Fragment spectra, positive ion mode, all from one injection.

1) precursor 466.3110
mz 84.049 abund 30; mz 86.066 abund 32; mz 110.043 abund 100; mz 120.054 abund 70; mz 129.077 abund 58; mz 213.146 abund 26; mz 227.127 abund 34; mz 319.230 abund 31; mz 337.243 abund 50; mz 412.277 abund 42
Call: Neutral losses: 3 H2O to 412.277. Observed at 3.9 min.

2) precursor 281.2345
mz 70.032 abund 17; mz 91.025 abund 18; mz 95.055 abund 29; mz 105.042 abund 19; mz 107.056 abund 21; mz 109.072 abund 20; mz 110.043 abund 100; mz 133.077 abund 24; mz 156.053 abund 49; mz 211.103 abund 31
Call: No annotation. Observed at 4.3 min.

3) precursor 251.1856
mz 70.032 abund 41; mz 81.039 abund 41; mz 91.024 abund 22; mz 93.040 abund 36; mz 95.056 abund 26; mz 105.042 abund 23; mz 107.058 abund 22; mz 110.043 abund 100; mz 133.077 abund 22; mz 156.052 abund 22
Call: Unknown. Observed at 4.0 min.

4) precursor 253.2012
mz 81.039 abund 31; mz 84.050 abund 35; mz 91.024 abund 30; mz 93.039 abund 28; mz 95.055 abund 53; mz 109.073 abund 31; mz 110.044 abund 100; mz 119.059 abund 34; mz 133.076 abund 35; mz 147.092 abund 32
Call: Unknown. Observed at 3.9 min.

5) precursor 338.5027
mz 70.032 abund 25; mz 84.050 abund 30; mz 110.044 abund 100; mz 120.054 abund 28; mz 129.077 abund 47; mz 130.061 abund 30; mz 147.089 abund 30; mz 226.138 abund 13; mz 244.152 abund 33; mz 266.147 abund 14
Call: Not annotated. Observed at 4.3 min.

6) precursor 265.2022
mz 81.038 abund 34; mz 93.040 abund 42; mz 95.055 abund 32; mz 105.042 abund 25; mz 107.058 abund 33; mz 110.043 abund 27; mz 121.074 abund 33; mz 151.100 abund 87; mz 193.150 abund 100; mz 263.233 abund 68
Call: Not annotated. Observed at 4.1 min.

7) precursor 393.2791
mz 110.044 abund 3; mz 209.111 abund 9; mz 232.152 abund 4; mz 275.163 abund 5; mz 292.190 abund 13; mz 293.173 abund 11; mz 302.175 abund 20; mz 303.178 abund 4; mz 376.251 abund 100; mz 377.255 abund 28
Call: Neutral losses: NH3 to 376.251. Formula candidates: C19H41N2O4S+, score 0.44. Observed at 4.4 min.

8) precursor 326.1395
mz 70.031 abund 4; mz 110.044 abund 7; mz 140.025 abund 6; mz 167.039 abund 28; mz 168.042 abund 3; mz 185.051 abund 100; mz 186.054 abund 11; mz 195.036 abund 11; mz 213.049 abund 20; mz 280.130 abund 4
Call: Ion formula probably C19H20NO4+. A better scan would help confirm this. Much of the strong signal is not assigned to this ion. Observed at 4.0 min.

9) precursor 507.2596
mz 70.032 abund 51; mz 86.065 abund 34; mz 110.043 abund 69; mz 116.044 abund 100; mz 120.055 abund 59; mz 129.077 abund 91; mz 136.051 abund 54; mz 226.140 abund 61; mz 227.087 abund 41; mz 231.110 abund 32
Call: No annotation. Observed at 4.1 min.

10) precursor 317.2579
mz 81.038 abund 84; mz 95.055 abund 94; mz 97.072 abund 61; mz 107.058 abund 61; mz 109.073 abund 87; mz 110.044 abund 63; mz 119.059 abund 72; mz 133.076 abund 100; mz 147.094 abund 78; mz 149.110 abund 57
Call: Low-mass fragments fit 133.076 C8H9N2+. Observed at 4.3 min.

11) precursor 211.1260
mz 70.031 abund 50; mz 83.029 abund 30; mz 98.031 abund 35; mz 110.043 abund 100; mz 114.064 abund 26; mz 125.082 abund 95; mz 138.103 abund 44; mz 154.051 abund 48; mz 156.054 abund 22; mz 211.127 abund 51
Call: No confident match or formula. Observed at 4.1 min.

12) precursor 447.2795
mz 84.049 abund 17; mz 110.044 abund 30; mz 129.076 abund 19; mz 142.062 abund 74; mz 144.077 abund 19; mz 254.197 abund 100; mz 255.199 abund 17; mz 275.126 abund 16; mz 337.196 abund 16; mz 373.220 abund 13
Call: No annotation. Observed at 4.3 min.

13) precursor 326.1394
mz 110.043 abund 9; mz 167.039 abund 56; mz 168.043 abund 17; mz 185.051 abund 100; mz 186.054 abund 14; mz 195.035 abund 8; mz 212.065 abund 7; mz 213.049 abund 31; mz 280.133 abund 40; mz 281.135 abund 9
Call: Ion C19H20NO4+, likely [M+H]+ of C19H19NO4; structure open. Much of the strong signal is not assigned to this ion. Observed at 4.6 min.

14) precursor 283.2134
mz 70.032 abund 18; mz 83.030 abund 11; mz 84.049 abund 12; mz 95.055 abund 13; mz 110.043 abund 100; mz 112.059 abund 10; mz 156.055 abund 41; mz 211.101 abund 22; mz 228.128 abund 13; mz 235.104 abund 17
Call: Unknown. Observed at 4.2 min.

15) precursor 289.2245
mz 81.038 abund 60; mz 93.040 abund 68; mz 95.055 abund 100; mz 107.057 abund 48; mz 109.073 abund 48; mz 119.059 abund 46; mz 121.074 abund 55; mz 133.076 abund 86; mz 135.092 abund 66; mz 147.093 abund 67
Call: Unknown. Observed at 3.9 min.

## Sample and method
Organism: Paenibacillus
Mass spectrometer: impact HD
Material: bacterial culture extract
Medium: Nutrient Broth
Time: 48 h
Study: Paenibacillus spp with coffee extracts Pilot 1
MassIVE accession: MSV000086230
